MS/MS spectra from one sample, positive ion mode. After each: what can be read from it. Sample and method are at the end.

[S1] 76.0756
76.0757 23 C3H10NO+ (precursor), 60.0446 4 C2H6NO+ (CH4 lost), 59.0732 59, 58.0654 100 C3H8N+ (H2O lost), 51.0232 5
ID: [M+H]+ of C3H9NO, probably Trimethylamine N-oxide, C[N+](C)(C)[O-]. Class: Organonitrogen compounds. Estimated probability 0.90. Observed at 1.3 min.
Candidates for C3H9NO [M+H]+, with the chance of each: Trimethylamine N-oxide, C[N+](C)(C)[O-] (90%); none of these (10%)

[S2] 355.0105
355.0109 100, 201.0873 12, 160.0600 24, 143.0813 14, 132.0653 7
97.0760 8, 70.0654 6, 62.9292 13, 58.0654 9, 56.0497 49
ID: Fragments with one fitting formula: 143.0813 C6H11N2O2+, 132.0653 C5H10NO3+, 97.0760 C5H9N2+, 70.0654 C4H8N+, 58.0654 C3H8N+, 56.0497 C3H6N+. Formula: undetermined. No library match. Observed at 1.4 min.

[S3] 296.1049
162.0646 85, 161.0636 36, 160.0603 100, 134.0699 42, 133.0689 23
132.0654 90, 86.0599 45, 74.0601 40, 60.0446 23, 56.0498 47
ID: Fragments with one fitting formula: 132.0654 C5H10NO3+, 86.0599 C4H8NO+, 74.0601 C3H8NO+, 60.0446 C2H6NO+, 56.0498 C3H6N+. Formula: undetermined. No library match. Observed at 1.5 min.

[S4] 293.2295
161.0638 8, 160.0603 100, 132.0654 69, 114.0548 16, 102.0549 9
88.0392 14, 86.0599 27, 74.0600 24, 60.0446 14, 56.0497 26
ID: Fragments with one fitting formula: 88.0392 C3H6NO2+, 86.0599 C4H8NO+, 74.0600 C3H8NO+, 60.0446 C2H6NO+, 56.0497 C3H6N+. Formula: undetermined. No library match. Observed at 1.5 min.

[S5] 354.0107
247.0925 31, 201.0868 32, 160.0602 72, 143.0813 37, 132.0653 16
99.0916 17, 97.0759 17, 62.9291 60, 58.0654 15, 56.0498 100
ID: Fragments with one fitting formula: 143.0813 C6H11N2O2+, 132.0653 C5H10NO3+, 99.0916 C5H11N2+, 97.0759 C5H9N2+, 58.0654 C3H8N+, 56.0498 C3H6N+. Formula: undetermined. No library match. Observed at 1.5 min.

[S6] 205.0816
147.0801 10, 145.0495 5 C6H9O4+ (CH4N2O lost), 130.0497 36 C5H8NO3+ (C2H5NO2 lost), 91.0542 5, 86.0317 12
85.0283 100 C4H5O2+, 60.0810 24 C3H10N+, 58.0654 3, 56.9651 14, 56.0497 47 C3H6N+
ID: Ion C7H13N2O5+, likely [M+H]+ of C7H12N2O5; structure open. Class: Carboxylic acids and derivatives. Estimated probability 0.76. Observed at 1.5 min.
Candidates for C7H12N2O5 [M+H]+, with the chance of each: glycyl-glutamate, NCC(=O)NC(CCC(=O)O)C(=O)O (16%); Glutamylglycine, NC(CCC(=O)NCC(=O)O)C(=O)O (6%); 2-amino-5-(2-aminoacetyl)oxy-5-oxopentanoic acid, NCC(=O)OC(=O)CCC(N)C(=O)O (5%); none of these (73%)

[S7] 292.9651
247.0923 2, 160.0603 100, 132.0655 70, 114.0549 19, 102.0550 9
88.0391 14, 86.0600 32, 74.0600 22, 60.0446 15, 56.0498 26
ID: Fragments with one fitting formula: 88.0391 C3H6NO2+, 86.0600 C4H8NO+, 74.0600 C3H8NO+, 60.0446 C2H6NO+, 56.0498 C3H6N+. Formula: undetermined. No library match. Observed at 1.5 min.

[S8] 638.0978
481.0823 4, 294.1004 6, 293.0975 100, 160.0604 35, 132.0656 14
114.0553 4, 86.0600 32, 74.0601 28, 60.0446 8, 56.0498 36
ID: Fragments with one fitting formula: 132.0656 C5H10NO3+, 86.0600 C4H8NO+, 74.0601 C3H8NO+, 60.0446 C2H6NO+, 56.0498 C3H6N+. Formula: undetermined. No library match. Observed at 1.5 min.

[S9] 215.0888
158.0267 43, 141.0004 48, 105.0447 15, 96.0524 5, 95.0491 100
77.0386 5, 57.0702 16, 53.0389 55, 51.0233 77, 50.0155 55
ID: Fragments with one fitting formula: 105.0447 C6H5N2+, 57.0702 C4H9+, 53.0389 C4H5+, 51.0233 C4H3+. Formula: undetermined. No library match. Observed at 1.5 min.

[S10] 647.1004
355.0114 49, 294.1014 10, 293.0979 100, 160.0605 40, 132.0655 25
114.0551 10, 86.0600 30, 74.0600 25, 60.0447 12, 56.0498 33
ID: Fragments with one fitting formula: 132.0655 C5H10NO3+, 114.0551 C5H8NO2+, 86.0600 C4H8NO+, 74.0600 C3H8NO+, 60.0447 C2H6NO+, 56.0498 C3H6N+. Formula: undetermined. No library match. Observed at 1.6 min.

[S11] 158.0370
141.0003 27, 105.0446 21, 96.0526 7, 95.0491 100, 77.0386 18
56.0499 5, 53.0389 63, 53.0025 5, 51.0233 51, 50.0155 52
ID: Fragments with one fitting formula: 95.0491 C6H7O+, 77.0386 C6H5+, 56.0499 C3H6N+, 53.0389 C4H5+, 51.0233 C4H3+. Candidate ion formulas, none certain: C7H9ClNO+ (69% of fragment height). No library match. Observed at 1.6 min.

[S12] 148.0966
130.0499 7, 120.0112 35, 102.0009 5, 91.9215 5, 91.0545 6
84.0444 8 C4H6NO+ (C2H8O2 lost), 74.0236 100 C2H4NO2+ (C4H10O lost), 74.0059 44, 56.9650 9, 56.0497 7 C3H6N+ (C3H8O3 lost)
ID: Ion formula C6H14NO3+; adduct and structure open. This scan alone may not settle the call. Estimated probability 0.95. Observed at 1.6 min.

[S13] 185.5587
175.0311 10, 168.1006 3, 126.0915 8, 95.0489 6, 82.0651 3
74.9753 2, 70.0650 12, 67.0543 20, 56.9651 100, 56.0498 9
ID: Formula: undetermined. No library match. Observed at 1.6 min.

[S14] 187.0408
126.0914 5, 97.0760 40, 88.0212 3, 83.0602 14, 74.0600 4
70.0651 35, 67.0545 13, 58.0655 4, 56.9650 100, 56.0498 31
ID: Fragments with one fitting formula: 67.0545 C5H7+. Formula: undetermined. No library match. Observed at 1.6 min.

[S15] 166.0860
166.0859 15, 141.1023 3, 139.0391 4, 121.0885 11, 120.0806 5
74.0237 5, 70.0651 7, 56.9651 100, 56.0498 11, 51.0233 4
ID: Ion formula probably C9H12NO2+. Some main peaks are unassigned, so the spectrum may be mixed. Observed at 1.7 min.

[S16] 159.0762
141.0003 30, 132.0655 36 C5H10NO3+ (HCN lost), 129.0658 19 C5H9N2O2+ (CH2O lost), 105.0447 22 C6H5N2+ (3 H2O lost), 95.0491 100
77.0387 19, 56.0497 35 C3H6N+, 53.0389 71 C4H5+, 51.0233 65 C4H3+, 50.0155 68 C4H2+•
ID: Ion formula probably C6H11N2O3+. This ion alone may not settle the call. Estimated probability 0.68. Observed at 1.8 min.

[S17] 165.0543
147.0440 15 C9H7O2+ (H2O lost), 123.0440 78 C7H7O2+ (C2H2O lost), 119.0491 28 C8H7O+ (CH2O2 lost), 95.0491 86 C6H7O+ (C3H2O2 lost), 91.0541 27 C7H7+ (C2H2O3 lost)
65.0388 12 C5H5+, 56.9651 100, 53.0389 21 C4H5+, 51.0233 17 C4H3+, 50.0155 25 C4H2+•
ID: Ion formula C9H9O3+; adduct and structure open. Estimated probability 1.00. Observed at 1.9 min.

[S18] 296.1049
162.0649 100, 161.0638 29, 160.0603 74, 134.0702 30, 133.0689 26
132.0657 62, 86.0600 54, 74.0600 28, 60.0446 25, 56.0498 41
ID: Fragments with one fitting formula: 132.0657 C5H10NO3+, 86.0600 C4H8NO+, 74.0600 C3H8NO+, 60.0446 C2H6NO+, 56.0498 C3H6N+. Formula: undetermined. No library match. Observed at 1.9 min.

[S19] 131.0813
131.0814 13 C5H11N2O2+ (precursor), 122.0192 7, 102.0550 26 C4H8NO2+ (CH3N lost), 97.0077 30, 86.0963 100
86.0598 13 C4H8NO+ (CH3NO lost), 74.0599 34 C3H8NO+ (C2H3NO lost), 69.0699 8, 58.0654 12 C3H8N+ (C2H3NO2 lost), 56.0498 71 C3H6N+ (C2H5NO2 lost)
ID: Ion C5H11N2O2+, likely [M+H]+ of C5H10N2O2; structure open. Class: Carboxylic acids and derivatives. Estimated probability 0.70. Observed at 1.9 min.

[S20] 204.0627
177.0872 6, 130.0498 82 C5H8NO3+ (C4H3Na lost), 102.0548 10 C4H8NO2+, 85.0285 13 C4H5O2+, 73.0281 10 C3H5O2+
72.0808 13, 60.0446 11 C2H6NO+, 58.0654 8 C3H8N+, 56.9650 13, 56.0497 100 C3H6N+
ID: [M+Na]+ of C9H11NO3, probably Tyrosine, NC(Cc1ccc(O)cc1)C(=O)O. Class: Carboxylic acids and derivatives. This ion alone may not settle the call. Estimated probability 0.88. Observed at 1.9 min.

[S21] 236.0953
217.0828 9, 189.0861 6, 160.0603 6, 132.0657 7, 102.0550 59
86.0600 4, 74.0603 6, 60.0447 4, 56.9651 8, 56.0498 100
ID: Tentatively Ethylenediaminetriacetic acid, O=C(O)CNCCN(CC(=O)O)CC(=O)O (C8H14N2O6, [M+H]+). Class: Carboxylic acids and derivatives. What was isolated is the M+1 isotope of that ion. Estimated probability 0.64. Observed at 2.0 min.

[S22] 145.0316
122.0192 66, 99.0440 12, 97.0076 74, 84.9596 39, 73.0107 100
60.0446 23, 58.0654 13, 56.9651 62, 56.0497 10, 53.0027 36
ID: Ion formula C6H9O2S+; adduct and structure open. This ion alone may not settle the call. Some main peaks are unassigned, so the spectrum may be mixed. Observed at 2.0 min.

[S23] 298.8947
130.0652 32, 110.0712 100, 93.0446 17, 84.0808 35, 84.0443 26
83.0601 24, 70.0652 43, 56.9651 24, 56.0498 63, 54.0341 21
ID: Fragments with one fitting formula: 93.0446 C5H5N2+, 84.0808 C5H10N+, 84.0443 C4H6NO+, 83.0601 C4H7N2+, 70.0652 C4H8N+, 56.0498 C3H6N+, 54.0341 C3H4N+. Possible markers: 84.0808 (lysine or pipecolate immonium), 84.0443 (glutamate or glutamine fragment), 70.0652 (proline immonium). Formula: undetermined. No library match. Observed at 2.0 min.

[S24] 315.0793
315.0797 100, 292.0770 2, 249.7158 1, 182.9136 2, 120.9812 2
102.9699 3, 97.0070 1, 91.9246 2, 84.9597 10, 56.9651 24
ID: Ion formula C10H16N2NaO8+; adduct and structure open. This ion alone may not settle the call. Observed at 2.4 min.

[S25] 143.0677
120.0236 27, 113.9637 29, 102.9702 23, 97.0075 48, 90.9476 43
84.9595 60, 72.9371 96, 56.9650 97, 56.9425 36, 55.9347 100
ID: Formula: undetermined. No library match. Observed at 2.7 min.

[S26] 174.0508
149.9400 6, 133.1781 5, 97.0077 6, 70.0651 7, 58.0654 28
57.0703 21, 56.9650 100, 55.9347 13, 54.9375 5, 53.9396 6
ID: Fragments with one fitting formula: 70.0651 C4H8N+. Formula: undetermined. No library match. Observed at 2.8 min.

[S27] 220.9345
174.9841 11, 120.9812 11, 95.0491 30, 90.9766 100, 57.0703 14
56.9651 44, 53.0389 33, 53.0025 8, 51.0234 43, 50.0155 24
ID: Formula: undetermined. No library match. Observed at 3.5 min.

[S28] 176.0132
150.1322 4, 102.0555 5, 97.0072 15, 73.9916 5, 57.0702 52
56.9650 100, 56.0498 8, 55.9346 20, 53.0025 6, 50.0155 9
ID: Fragments with one fitting formula: 56.0498 C3H6N+. Formula: undetermined. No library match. Observed at 3.5 min.

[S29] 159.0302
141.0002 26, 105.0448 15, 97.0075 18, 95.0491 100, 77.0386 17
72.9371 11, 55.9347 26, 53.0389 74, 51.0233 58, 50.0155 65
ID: Ion formula C6H8NO2S+; adduct and structure open. Class: Benzene and substituted derivatives. What was isolated is the M+1 isotope of that ion. Estimated probability 0.98. Observed at 3.6 min.

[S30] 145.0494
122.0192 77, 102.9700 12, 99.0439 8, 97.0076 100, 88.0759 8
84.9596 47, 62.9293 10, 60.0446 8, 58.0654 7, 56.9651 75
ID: Ion formula probably C6H9O4+. This spectrum alone may not be enough to confirm it. Some main peaks are unassigned, so the spectrum may be mixed. Observed at 3.8 min.

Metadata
Organism or sample type: Homo sapiens
Mass spectrometer: Q Exactive
Material: plasma
Clinical group: first episode psychosis
Title: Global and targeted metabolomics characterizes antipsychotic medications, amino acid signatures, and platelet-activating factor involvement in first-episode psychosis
